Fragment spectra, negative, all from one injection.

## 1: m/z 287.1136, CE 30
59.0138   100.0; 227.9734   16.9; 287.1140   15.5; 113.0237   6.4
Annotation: Ion formula C13H19O7-; adduct and structure open. This scan alone may not settle the call. Confidence 0.92. The spectrum may be mixed. Retention 329 s.

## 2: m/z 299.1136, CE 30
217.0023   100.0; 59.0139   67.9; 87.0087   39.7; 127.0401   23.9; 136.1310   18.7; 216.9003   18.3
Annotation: Best ion formula, uncertain: C14H19O7-. This scan alone may not settle the call. The spectrum may be mixed. Retention 329 s.

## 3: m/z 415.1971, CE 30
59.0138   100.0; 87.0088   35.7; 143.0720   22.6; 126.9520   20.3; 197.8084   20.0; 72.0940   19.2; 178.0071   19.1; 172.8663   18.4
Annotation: Fragment formulas: 87.0088 C3H3O3-, 59.0138 C2H3O2-. Best ion formula, uncertain: C20H31O9-. Confidence 0.71. The spectrum may be mixed. Retention 329 s.

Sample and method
Source: Caenorhabditis elegans
Instrument: Thermo Orbitrap ID-X Tribrid
This injection: time: day 1 adult; method: negative mode lipidomics, C18; medium: NGM plates with OP50, 51 mM NaCl; genotype: osm-8(dr170) mutant; material: whole worms (day 1 adults); sample source: C.Elegans tissue
Project: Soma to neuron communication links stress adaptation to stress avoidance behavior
